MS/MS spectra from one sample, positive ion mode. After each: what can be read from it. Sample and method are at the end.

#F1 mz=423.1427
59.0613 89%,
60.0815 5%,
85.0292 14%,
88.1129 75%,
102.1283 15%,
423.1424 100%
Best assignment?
Best ion formula, uncertain: C22H24NaO7+. Another ion of the same compound would help confirm this. Some main peaks are unassigned, so the spectrum may be mixed. Retention time: 120 s.

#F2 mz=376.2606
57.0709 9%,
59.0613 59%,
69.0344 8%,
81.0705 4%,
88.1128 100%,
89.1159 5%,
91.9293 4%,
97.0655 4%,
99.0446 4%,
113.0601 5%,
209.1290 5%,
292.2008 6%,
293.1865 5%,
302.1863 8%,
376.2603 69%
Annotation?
Best ion formula, uncertain: C21H34N3O3+. A better scan would help confirm this. Confidence 0.73. Retention time: 120 s.
Annotated peaks: 57.0709 C4H9+ | 59.0613 C2H7N2+ | 69.0344 C4H5O+ | 81.0705 C6H9+ | 88.1128 C5H14N+ | 97.0655 C6H9O+ | 99.0446 C5H7O2+ | 113.0601 C6H9O2+ | 209.1290 C11H17N2O2+ | 293.1865 C16H25N2O3+ (loss of C5H9N) | 302.1863 C17H24N3O2+ (loss of C4H10O) | 376.2603 precursor
Candidates for C21H33N3O3 [M+H]+, with the chance of each: CC(C)(C)C(=O)Nc1cc(NC(=O)C(C)(C)C)cc(NC(=O)C(C)(C)C)c1 (0.26) | CC(C)(C)C(=O)c1c(N)c(C(=O)C(C)(C)C)c(N)c(C(=O)C(C)(C)C)c1N (0.05) | CC(C)(C)C(=O)Nc1cccc(NC(=O)C(C)(C)C)c1NC(=O)C(C)(C)C (0.04) | not listed (0.65)

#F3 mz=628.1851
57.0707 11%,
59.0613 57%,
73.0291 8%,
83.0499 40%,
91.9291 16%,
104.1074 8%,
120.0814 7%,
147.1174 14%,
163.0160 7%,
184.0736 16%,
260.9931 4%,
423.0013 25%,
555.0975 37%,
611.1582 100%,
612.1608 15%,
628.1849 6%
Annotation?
Low-mass fragments fit 147.1174 C11H15+, 120.0814 C8H10N+, 104.1074 C5H14NO+, 73.0291 C3H5O2+, 59.0613 C2H7N2+, 57.0707 C4H9+. Formula: undetermined. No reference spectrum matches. Retention time: 120 s.

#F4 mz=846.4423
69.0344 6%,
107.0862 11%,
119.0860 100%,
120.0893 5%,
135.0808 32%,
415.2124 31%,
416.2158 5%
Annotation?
Low-mass fragments fit 119.0860 C9H11+, 107.0862 C8H11+. Formula: undetermined. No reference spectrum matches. Retention time: 122 s.

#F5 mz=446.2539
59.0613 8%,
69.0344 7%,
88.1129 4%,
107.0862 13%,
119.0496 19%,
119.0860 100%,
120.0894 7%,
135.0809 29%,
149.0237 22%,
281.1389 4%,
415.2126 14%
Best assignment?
Ion C25H36NO6+, likely [M+NH4]+ of C25H32O6; structure open. A better scan would help confirm this. Confidence 0.81. Retention time: 122 s.
Annotated peaks: 69.0344 C4H5O+ | 107.0862 C8H11+ | 119.0496 C8H7O+ | 119.0860 C9H11+ | 135.0809 C9H11O+ | 149.0237 C8H5O3+ | 281.1389 C15H21O5+ | 415.2126 C24H31O6+ (loss of CH5N)
Candidates for C25H32O6 [M+NH4]+, with the chance of each: Cc1ccc(C2OC(C(O)CO)C3OC(c4ccc(C)c(C)c4)OC(C)C3O2)cc1C (0.11) | Cc1ccc(C2OC3COC(c4ccc(C(C)C)cc4)OC3C(C(O)CO)O2)cc1C (0.07) | Cc1ccc(C2OCC3OC(c4ccc(C(C)C)cc4)OC(C(O)CO)C3O2)cc1C (0.04) | not listed (0.78)

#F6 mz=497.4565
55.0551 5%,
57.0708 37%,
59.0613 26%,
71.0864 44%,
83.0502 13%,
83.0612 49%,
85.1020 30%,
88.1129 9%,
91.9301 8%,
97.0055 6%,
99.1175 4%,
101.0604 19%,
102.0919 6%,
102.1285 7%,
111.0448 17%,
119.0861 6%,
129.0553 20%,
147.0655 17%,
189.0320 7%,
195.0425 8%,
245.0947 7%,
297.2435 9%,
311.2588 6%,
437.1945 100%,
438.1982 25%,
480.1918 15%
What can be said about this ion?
Best ion formula, uncertain: C31H61O4+. Some main peaks are unassigned, so the spectrum may be mixed. Retention time: 123 s.

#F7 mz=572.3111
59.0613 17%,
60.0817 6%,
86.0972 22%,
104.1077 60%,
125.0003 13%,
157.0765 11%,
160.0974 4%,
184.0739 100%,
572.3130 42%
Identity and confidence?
Low-mass fragments fit 104.1077 C5H14NO+, 86.0972 C5H12N+, 60.0817 C3H10N+, 59.0613 C2H7N2+. Often a marker: 104.1077 (choline); isomers are possible. Formula: undetermined. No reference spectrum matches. Retention time: 124 s.

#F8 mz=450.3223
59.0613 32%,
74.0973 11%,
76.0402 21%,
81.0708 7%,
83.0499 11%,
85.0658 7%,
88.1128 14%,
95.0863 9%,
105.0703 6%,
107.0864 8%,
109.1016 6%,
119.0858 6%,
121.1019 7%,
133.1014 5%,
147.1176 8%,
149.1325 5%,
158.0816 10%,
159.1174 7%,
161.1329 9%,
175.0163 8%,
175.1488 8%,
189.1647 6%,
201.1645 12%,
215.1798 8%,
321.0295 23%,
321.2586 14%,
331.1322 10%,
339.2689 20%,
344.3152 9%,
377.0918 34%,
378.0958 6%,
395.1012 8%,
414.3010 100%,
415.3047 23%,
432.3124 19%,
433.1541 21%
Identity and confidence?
[M+H]+ of C26H43NO5; probably Glycoursodeoxycholic acid, CC(CCC(=O)NCC(=O)O)C1CCC2C3C(O)CC4CC(O)CCC4(C)C3CCC12C or a near isomer. Class: Steroids and steroid derivatives. Confidence 0.76. Retention time: 124 s.
Annotated peaks: 74.0973 C4H12N+ | 76.0402 C2H6NO2+ | 81.0708 C6H9+ | 83.0499 C5H7O+ | 85.0658 C5H9O+ | 88.1128 C5H14N+ | 95.0863 C7H11+ | 105.0703 C8H9+ | 107.0864 C8H11+ | 109.1016 C8H13+ | 119.0858 C9H11+ | 121.1019 C9H13+ | 133.1014 C10H13+ | 147.1176 C11H15+ | 149.1325 C11H17+ | 158.0816 C7H12NO3+ | 159.1174 C12H15+ | 161.1329 C12H17+ | 175.1488 C13H19+ | 189.1647 C14H21+ | 201.1645 C15H21+ | 215.1798 C16H23+ | 321.2586 C24H33+ | 339.2689 C24H35O+ | 414.3010 C26H40NO3+ (loss of 2 H2O) | 432.3124 C26H42NO4+ (loss of H2O)
Candidates for C26H43NO5 [M+H]+, with the chance of each: Glycoursodeoxycholic acid, CC(CCC(=O)NCC(=O)O)C1CCC2C3C(O)CC4CC(O)CCC4(C)C3CCC12C (0.08) | glycodeoxycholic acid, CC(CCC(=O)NCC(=O)O)C1CCC2C3CCC4CC(O)CCC4(C)C3CC(O)C12C (0.06) | Glycohyodeoxycholic acid, CC(CCC(=O)NCC(=O)O)C1CCC2C3CC(O)C4CC(O)CCC4(C)C3CCC12C (0.05) | not listed (0.81)

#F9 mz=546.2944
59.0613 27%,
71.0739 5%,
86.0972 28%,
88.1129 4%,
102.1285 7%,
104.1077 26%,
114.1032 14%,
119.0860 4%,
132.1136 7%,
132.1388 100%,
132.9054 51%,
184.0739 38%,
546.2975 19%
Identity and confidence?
Low-mass fragments fit 132.1388 C7H18NO+, 132.1136 C5H14N3O+, 104.1077 C5H14NO+, 102.1285 C6H16N+, 86.0972 C5H12N+, 59.0613 C2H7N2+. Often a marker: 104.1077 (choline); isomers are possible. Formula: undetermined. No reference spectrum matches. Retention time: 124 s.

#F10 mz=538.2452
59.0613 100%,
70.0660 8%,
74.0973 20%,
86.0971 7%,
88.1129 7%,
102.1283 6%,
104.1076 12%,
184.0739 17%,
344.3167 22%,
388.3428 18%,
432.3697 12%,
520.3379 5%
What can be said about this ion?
Low-mass fragments fit 104.1076 C5H14NO+, 102.1283 C6H16N+, 88.1129 C5H14N+, 86.0971 C5H12N+, 74.0973 C4H12N+, 70.0660 C4H8N+, 59.0613 C2H7N2+. Formula: undetermined. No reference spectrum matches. Retention time: 124 s.

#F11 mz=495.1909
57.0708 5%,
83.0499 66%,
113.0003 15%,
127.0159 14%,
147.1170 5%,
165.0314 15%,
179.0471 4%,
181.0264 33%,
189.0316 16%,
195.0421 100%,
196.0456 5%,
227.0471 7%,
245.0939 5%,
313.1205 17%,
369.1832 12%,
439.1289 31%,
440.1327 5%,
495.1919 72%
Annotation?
Neutral losses: C4H8 to 439.1289. Formula candidates: C21H37O9P2+, score 0.22. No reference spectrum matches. Retention time: 125 s.

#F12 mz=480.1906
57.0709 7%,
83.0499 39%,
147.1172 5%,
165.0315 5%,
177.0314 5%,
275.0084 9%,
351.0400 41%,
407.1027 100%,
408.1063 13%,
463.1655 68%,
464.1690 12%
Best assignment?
Best ion formula, uncertain: C20H36NO8P2+. Confidence 0.64. Retention time: 125 s.
Annotated peaks: 57.0709 C4H9+ | 83.0499 C5H7O+ | 147.1172 C11H15+ | 165.0315 C5H10O4P+ | 177.0314 C6H10O4P+ | 275.0084 C6H13O8P2+ | 351.0400 C12H17O8P2+ | 407.1027 C16H25O8P2+ (loss of C4H11N) | 463.1655 C20H33O8P2+ (loss of NH3)
Candidates for C20H32O8P2 [M+NH4]+, with the chance of each: COP1(=O)OCC2(CO1)COP(=O)(Oc1ccc(C(C)(C)C)cc1C(C)(C)C)OC2 (in silico) (0.12) | not listed (0.88)

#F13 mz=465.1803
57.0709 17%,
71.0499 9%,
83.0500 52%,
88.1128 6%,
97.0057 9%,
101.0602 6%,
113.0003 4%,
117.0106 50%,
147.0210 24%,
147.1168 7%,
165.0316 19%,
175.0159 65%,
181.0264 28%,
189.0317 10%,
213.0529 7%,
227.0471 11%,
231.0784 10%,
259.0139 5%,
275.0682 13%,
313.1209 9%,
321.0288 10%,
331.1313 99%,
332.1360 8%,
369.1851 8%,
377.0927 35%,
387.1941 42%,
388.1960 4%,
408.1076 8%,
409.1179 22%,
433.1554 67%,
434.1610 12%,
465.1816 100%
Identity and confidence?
Best ion formula, uncertain: C20H35O8P2+. Another ion of the same compound would help confirm this. Confidence 0.55. Retention time: 126 s.
Annotated peaks: 57.0709 C4H9+ | 71.0499 C4H7O+ | 83.0500 C5H7O+ | 97.0057 CH6O3P+ | 101.0602 C5H9O2+ | 113.0003 CH6O4P+ | 147.0210 C5H8O3P+ | 147.1168 C11H15+ | 165.0316 C5H10O4P+ | 175.0159 C6H8O4P+ | 181.0264 C5H10O5P+ | 189.0317 C7H10O4P+ | 227.0471 C10H12O4P+ | 231.0784 C10H16O4P+ | 259.0139 C6H13O7P2+ | 313.1209 C15H22O5P+ | 321.0288 C11H15O7P2+ | 369.1851 C19H30O5P+ (loss of CH5O3P) | 377.0927 C15H23O7P2+ (loss of C5H12O) | 409.1179 C16H27O8P2+ (loss of C4H8) | 433.1554 C19H31O7P2+ (loss of CH4O) | 465.1816 precursor

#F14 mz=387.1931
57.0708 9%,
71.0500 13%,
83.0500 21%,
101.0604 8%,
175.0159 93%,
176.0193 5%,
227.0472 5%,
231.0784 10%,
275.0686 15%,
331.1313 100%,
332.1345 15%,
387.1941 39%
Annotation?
Best ion formula, uncertain: C21H27N2O5+. Confidence 0.75. Retention time: 126 s.
Annotated peaks: 57.0708 C4H9+ | 71.0500 C4H7O+ | 83.0500 C5H7O+ | 101.0604 C5H9O2+ | 227.0472 C12H7N2O3+ | 231.0784 C12H11N2O3+ | 275.0686 C13H11N2O5+ | 331.1313 C17H19N2O5+ (loss of C4H8) | 387.1941 precursor

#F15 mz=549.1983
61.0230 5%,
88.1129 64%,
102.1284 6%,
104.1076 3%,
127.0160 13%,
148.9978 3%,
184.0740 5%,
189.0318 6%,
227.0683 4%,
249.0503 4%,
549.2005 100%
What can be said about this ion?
Best ion formula, uncertain: C22H40NaO10P2+. Another ion of the same compound would help confirm this. Retention time: 127 s.

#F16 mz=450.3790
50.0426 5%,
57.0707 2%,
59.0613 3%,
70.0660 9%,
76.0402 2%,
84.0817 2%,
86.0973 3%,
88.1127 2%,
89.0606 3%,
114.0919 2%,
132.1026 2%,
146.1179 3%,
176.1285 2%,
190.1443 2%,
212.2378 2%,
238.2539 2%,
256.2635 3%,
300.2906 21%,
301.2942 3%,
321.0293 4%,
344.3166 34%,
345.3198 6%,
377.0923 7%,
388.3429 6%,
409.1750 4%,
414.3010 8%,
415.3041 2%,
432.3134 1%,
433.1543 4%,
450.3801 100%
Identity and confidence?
Tentatively CCCCCCCCCCCCN(CCOCCOCCO)CCOCCOCCO or a related isomer (C24H51NO6, [M+H]+). Confidence 0.50. Retention time: 127 s.
Annotated peaks: 57.0707 C4H9+ | 70.0660 C4H8N+ | 76.0402 C2H6NO2+ | 84.0817 C5H10N+ | 86.0973 C5H12N+ | 88.1127 C5H14N+ | 114.0919 C6H12NO+ | 132.1026 C6H14NO2+ | 146.1179 C7H16NO2+ | 176.1285 C8H18NO3+ | 190.1443 C9H20NO3+ | 212.2378 C14H30N+ | 238.2539 C16H32N+ | 256.2635 C16H34NO+ | 300.2906 C18H38NO2+ | 344.3166 C20H42NO3+ | 388.3429 C22H46NO4+ (loss of C2H6O2) | 450.3801 precursor
Candidates for C24H51NO6 [M+H]+, with the chance of each: CCCCCCCCCCCCN(CCOCCOCCO)CCOCCOCCO (0.28) | CCCCCCCCCCCCN(CCOCCO)CCOCCOCCOCCO (in silico) (0.06) | not listed (0.66)

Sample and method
Organism: Homo sapiens
Mass spectrometer: Q-Exactive
Study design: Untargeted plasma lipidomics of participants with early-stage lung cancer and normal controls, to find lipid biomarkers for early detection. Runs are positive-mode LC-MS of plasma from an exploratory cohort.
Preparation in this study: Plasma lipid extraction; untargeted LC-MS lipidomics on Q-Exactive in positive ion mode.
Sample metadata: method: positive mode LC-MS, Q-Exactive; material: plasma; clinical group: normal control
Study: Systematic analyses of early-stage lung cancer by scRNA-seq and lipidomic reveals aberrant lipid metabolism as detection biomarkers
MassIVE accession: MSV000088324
